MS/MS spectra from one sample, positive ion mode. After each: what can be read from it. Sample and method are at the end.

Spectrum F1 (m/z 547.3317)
> 89.060, 100 [C4H9O2+ (piece *CCOCCO)]
> 133.086, 57 [C6H13O3+ (piece *CCOCCOCCO)]
> 87.044, 13 [C4H7O2+]
> 99.044, 13 [C5H7O2+]
> 177.112, 12 [C8H17O4+ (piece *CCOCCOCCOCCO)]
> 103.039, 11 [C4H7O3+]
> 90.063, 4
> 131.071, 4
> 447.348, 3
> 107.071, 3
> 117.055, 2
> 134.089, 2
> 205.048, 2
> 101.060, 2
> 73.065, 2
> 175.097, 2
> 73.029, 2
> 83.049, 2
> 221.139, 1
> 117.091, 1
Best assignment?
Likely dodecaethylene glycol, OCCOCCOCCOCCOCCOCCOCCOCCOCCOCCOCCOCCO (C24H50O13, [M+H]+). Likely class: Organooxygen compounds. It comes off at 2.1 min.
Ranked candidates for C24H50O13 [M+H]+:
dodecaethylene glycol, OCCOCCOCCOCCOCCOCCOCCOCCOCCOCCOCCOCCO (82%)
none of these (18%)

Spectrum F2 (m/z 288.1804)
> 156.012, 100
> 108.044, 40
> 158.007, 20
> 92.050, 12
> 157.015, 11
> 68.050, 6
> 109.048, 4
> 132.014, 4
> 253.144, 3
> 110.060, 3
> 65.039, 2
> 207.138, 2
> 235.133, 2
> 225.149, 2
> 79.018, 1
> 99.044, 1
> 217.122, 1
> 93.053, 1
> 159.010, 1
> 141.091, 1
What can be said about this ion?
Ion formula C14H26NO5+; adduct and structure open. This scan alone may not settle the call. Some main peaks are unassigned, so the spectrum may be mixed. It comes off at 2.1 min.

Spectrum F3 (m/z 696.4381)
> 89.060, 100 [C4H9O2+ (piece *CCOCCO)]
> 133.086, 58 [C6H13O3+ (piece *CCOCCOCCO)]
> 87.044, 16 [C4H7O2+]
> 177.112, 13 [C8H17O4+ (piece *CCOCCOCCOCCO)]
> 131.070, 4 [C6H11O3+]
> 90.063, 4
> 134.089, 3
> 73.065, 3
> 175.097, 3
> 221.139, 2
> 447.347, 2
> 117.091, 2
> 107.070, 2
Which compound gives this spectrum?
Likely HO-PEG15-OH, OCCOCCOCCOCCOCCOCCOCCOCCOCCOCCOCCOCCOCCOCCOCCO (C30H62O16, [M+NH4]+). Likely class: Organooxygen compounds. It comes off at 2.2 min.
Ranked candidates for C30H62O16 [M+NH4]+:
HO-PEG15-OH, OCCOCCOCCOCCOCCOCCOCCOCCOCCOCCOCCOCCOCCOCCOCCO (89%)
none of these (11%)

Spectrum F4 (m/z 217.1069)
> 173.081, 100 [C8H13O4+]
> 155.070, 99 [C8H11O3+]
> 217.107, 78 [precursor]
> 111.044, 66 [C6H7O2+]
> 129.055, 22 [C6H9O3+]
> 83.049, 16 [C5H7O+]
> 89.060, 16 [C4H9O2+]
> 101.060, 16 [C5H9O2+]
> 199.096, 11 [C10H15O4+]
> 174.084, 11
> 156.074, 10
> 55.055, 8 [C4H7+]
> 112.047, 5
> 127.075, 4 [C7H11O2+]
> 85.065, 4 [C5H9O+]
> 89.024, 3
> 181.123, 3
> 83.086, 3
> 147.065, 2
> 137.096, 2
> 183.102, 2
> 87.044, 2
Annotation?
[M+H]+ of C10H16O5; best candidate, uncertain: Lactone G (AA-DEG), O=C1CCCCC(=O)OCCOCCO1. It comes off at 2.1 min.
Ranked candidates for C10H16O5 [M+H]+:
Lactone G (AA-DEG), O=C1CCCCC(=O)OCCOCCO1 (63%)
none of these (37%)

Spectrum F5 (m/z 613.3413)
> 613.342, 100 [precursor]
> 156.011, 13
> 181.050, 11 [C9H9O4+]
> 353.193, 10
> 167.070, 9 [C9H11O3+]
> 285.021, 6
> 417.155, 5
> 233.081, 4 [C13H13O4+]
> 89.060, 2 [C4H9O2+]
> 249.112, 2 [C14H17O4+]
> 263.092, 2 [C14H15O5+]
> 108.044, 2
> 307.151, 2
> 328.986, 2
> 107.049, 2 [C7H7O+]
> 133.086, 2 [C6H13O3+]
> 123.043, 2
> 387.147, 1
> 140.068, 1
> 283.151, 1
> 353.157, 1
> 217.087, 1 [C13H13O3+]
Which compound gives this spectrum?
Ion formula probably C26H54NaO14+. This ion alone may not settle the call. It comes off at 2.1 min.

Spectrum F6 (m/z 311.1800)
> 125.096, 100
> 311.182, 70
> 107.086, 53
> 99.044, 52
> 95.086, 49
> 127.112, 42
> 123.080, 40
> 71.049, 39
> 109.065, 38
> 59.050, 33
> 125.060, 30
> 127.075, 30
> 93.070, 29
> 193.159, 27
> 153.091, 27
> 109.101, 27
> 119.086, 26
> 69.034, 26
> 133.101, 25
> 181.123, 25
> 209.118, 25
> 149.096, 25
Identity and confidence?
By mass alone: 133.101 C10H13+, 119.086 C9H11+, 109.101 C8H13+, 107.086 C8H11+, 95.086 C7H11+, 93.070 C7H9+, 71.049 C4H7O+, 69.034 C4H5O+, 59.050 C3H7O+. Tentative formulas, best first: C16H27N2O2S+ (96% of fragment height). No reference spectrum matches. It comes off at 2.2 min.

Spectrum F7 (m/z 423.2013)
> 167.070, 100 [C9H11O3+]
> 193.086, 21 [C11H13O3+]
> 163.076, 17 [C10H11O2+]
> 168.074, 9
> 161.060, 7 [C10H9O2+]
> 181.086, 6 [C10H13O3+]
> 131.049, 6 [C9H7O+]
> 107.049, 5 [C7H7O+]
> 233.118, 3
> 151.076, 3
> 133.065, 3
> 187.075, 3
> 137.060, 3
> 219.102, 3
> 89.060, 3
> 179.070, 2
> 177.091, 2
> 355.156, 2
> 194.090, 2
> 164.079, 2
> 237.113, 2
> 201.091, 2
What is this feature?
[M+H]+ of C22H30O8; best candidate, uncertain: 5,5'-Dimethoxysecoisolariciresinol, COc1cc(CC(CO)C(CO)Cc2cc(OC)c(O)c(OC)c2)cc(OC)c1O. Likely class: Dibenzylbutane lignans. It comes off at 2.2 min.
Ranked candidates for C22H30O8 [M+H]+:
5,5'-Dimethoxysecoisolariciresinol, COc1cc(CC(CO)C(CO)Cc2cc(OC)c(O)c(OC)c2)cc(OC)c1O (56%)
COc1cc(CC(O)C(O)CC(O)CCc2cc(OC)c(O)c(OC)c2)ccc1O (4%)
none of these (40%)

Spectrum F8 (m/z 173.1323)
> 173.133, 100 [precursor]
> 95.086, 48 [C7H11+]
> 131.086, 45 [C10H11+]
> 150.014, 37
> 148.977, 22
> 122.019, 17
> 151.070, 16
> 113.096, 16
> 145.101, 14 [C11H13+]
> 142.065, 13
> 109.101, 13 [C8H13+]
> 158.109, 13 [C12H14+•]
> 81.070, 12 [C6H9+]
> 93.070, 10 [C7H9+]
> 67.055, 9 [C5H7+]
> 71.050, 9
> 130.966, 8
> 56.965, 8
> 119.086, 8 [C9H11+]
> 132.004, 7
> 137.096, 7
> 83.049, 5
Annotation?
Ion formula C13H17+; adduct and structure open. This scan alone may not settle the call. It comes off at 2.2 min.

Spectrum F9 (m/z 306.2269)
> 59.050, 100 [C3H7O+]
> 249.110, 81
> 167.068, 46
> 289.141, 39
> 243.159, 35 [C13H23O4+]
> 125.096, 30 [C8H13O+]
> 143.107, 29 [C8H15O2+]
> 99.044, 28 [C5H7O2+]
> 207.138, 27 [C13H19O2+]
> 107.086, 26 [C8H11+]
> 101.060, 24 [C5H9O2+]
> 89.060, 23 [C4H9O2+]
> 225.149, 21 [C13H21O3+]
> 109.065, 20 [C7H9O+]
> 123.080, 19 [C8H11O+]
> 149.097, 17 [C10H13O+]
> 127.076, 16 [C7H11O2+]
> 71.049, 15 [C4H7O+]
> 85.065, 14 [C5H9O+]
> 95.049, 14 [C6H7O+]
> 95.086, 14 [C7H11+]
> 93.070, 13 [C7H9+]
Annotation?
C15H32NO5+; most likely C15H28O5 as [M+NH4]+. No structure assigned. It comes off at 2.1 min.

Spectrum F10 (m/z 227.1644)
> 165.055, 100
> 121.028, 63
> 123.080, 53 [C8H11O+]
> 151.112, 48 [C10H15O+]
> 209.154, 43 [C13H21O2+]
> 99.081, 31 [C6H11O+]
> 71.049, 24 [C4H7O+]
> 127.075, 24 [C7H11O2+]
> 99.044, 21 [C5H7O2+]
> 133.101, 20 [C10H13+]
> 191.143, 18 [C13H19O+]
> 109.101, 18 [C8H13+]
> 173.133, 15 [C13H17+]
> 93.070, 12 [C7H9+]
> 127.112, 11 [C8H15O+]
> 121.101, 10 [C9H13+]
> 166.058, 10
> 107.086, 10 [C8H11+]
> 85.065, 9 [C5H9O+]
> 149.096, 9 [C10H13O+]
> 149.133, 8 [C11H17+]
> 125.096, 8 [C8H13O+]
What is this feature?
C13H23O3+; most likely C13H22O3 as [M+H]+. No structure assigned. It comes off at 2.1 min.

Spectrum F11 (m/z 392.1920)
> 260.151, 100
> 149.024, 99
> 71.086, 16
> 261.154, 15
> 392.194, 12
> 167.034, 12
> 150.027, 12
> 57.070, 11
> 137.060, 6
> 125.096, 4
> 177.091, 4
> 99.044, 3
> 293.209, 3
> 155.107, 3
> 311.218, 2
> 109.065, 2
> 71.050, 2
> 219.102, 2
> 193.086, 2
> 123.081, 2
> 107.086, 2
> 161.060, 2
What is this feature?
Losses from the precursor: C5H8O4 to 260.151. By mass alone: 71.086 C5H11+, 57.070 C4H9+. Formula: undetermined. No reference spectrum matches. It comes off at 2.2 min.

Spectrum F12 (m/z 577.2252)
> 577.226, 100 [precursor]
> 267.157, 17 [C13H24NaO4+]
> 89.060, 10 [C4H9O2+]
> 133.086, 6 [C6H13O3+]
> 243.084, 5 [C9H16NaO6+]
> 87.044, 4 [C4H7O2+]
> 189.052, 3 [C9H10NaO3+]
> 333.131, 3 [C16H22NaO6+]
> 101.060, 2 [C5H9O2+]
> 177.113, 2 [C8H17O4+]
> 73.029, 1 [C3H5O2+]
> 268.160, 1
> 293.137, 1 [C14H22NaO5+]
> 307.151, 1 [C15H24NaO5+]
> 151.039, 1 [C8H7O3+]
> 333.167, 1 [C17H26NaO5+]
> 309.167, 1 [C15H26NaO5+]
> 85.028, 1 [C4H5O2+]
> 445.181, 1 [C22H30NaO8+]
> 190.058, 1
> 188.970, 1
> 123.044, 1 [C7H7O2+]
Which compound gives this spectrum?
Ion formula probably C27H38NaO12+. It comes off at 2.2 min.
Ranked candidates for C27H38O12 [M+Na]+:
Ssioriside, COc1cc(CC(CO)C(COC2OCC(O)C(O)C2O)Cc2cc(OC)c(O)c(OC)c2)cc(OC)c1O (26%)
COc1cc(CC(COC2OCC(O)C(O)C2O)Oc2c(OC)cc(CCCO)cc2OC)cc(OC)c1O (in silico) (4%)
none of these (70%)

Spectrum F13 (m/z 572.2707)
> 167.070, 100 [C9H11O3+]
> 193.086, 25 [C11H13O3+]
> 163.076, 18 [C10H11O2+]
> 405.191, 16 [C22H29O7+]
> 355.154, 10
> 168.074, 9
> 181.086, 9 [C10H13O3+]
> 387.180, 7
> 161.060, 6 [C10H9O2+]
> 151.076, 4 [C9H11O2+]
> 233.117, 4 [C14H17O3+]
> 131.049, 4 [C9H7O+]
> 179.070, 4 [C10H11O3+]
> 177.091, 4 [C11H13O2+]
> 237.112, 4
> 406.194, 3
> 107.049, 3
> 187.075, 3
> 201.091, 3
> 323.127, 3
> 219.102, 2
> 194.089, 2
What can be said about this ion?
[M+NH4]+ of C27H38O12; a weak lead is Ssioriside, COc1cc(CC(CO)C(COC2OCC(O)C(O)C2O)Cc2cc(OC)c(O)c(OC)c2)cc(OC)c1O or something close to it. It comes off at 2.2 min.
Ranked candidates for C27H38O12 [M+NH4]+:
Ssioriside, COc1cc(CC(CO)C(COC2OCC(O)C(O)C2O)Cc2cc(OC)c(O)c(OC)c2)cc(OC)c1O (69%)
none of these (31%)

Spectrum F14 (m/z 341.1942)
> 341.194, 100 [precursor]
> 267.156, 10
> 87.044, 9 [C4H7O2+]
> 99.044, 8 [C5H7O2+]
> 89.060, 6 [C4H9O2+]
> 323.183, 6
> 59.050, 6 [C3H7O+]
> 109.065, 6 [C7H9O+]
> 111.081, 5 [C7H11O+]
> 95.049, 5 [C6H7O+]
> 153.091, 5 [C9H13O2+]
> 123.081, 4 [C8H11O+]
> 135.081, 4 [C9H11O+]
> 93.070, 4 [C7H9+]
> 83.049, 4 [C5H7O+]
> 107.086, 4 [C8H11+]
> 97.065, 3 [C6H9O+]
> 137.060, 3 [C8H9O2+]
> 95.086, 3 [C7H11+]
> 71.049, 3 [C4H7O+]
> 125.096, 3 [C8H13O+]
> 151.076, 3 [C9H11O2+]
What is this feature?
Ion formula probably C18H29O6+. This scan alone may not settle the call. It comes off at 2.1 min.

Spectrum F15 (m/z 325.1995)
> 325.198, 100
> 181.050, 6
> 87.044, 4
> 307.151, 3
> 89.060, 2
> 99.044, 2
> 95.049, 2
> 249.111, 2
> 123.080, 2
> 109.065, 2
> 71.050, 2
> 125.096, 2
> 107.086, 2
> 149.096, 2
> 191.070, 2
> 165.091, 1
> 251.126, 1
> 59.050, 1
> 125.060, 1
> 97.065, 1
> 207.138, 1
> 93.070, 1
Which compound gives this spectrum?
By mass alone: 107.086 C8H11+, 93.070 C7H9+, 89.060 C4H9O2+, 87.044 C4H7O2+, 71.050 C4H7O+, 59.050 C3H7O+. Formula: undetermined. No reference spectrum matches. It comes off at 2.1 min.

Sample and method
Acquired on: Q Exactive
Study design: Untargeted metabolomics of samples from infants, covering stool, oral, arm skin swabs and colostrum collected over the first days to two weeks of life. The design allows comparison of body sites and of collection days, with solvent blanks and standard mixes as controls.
Extract: ethanol-water (9:1)
Run type: medium control
Method: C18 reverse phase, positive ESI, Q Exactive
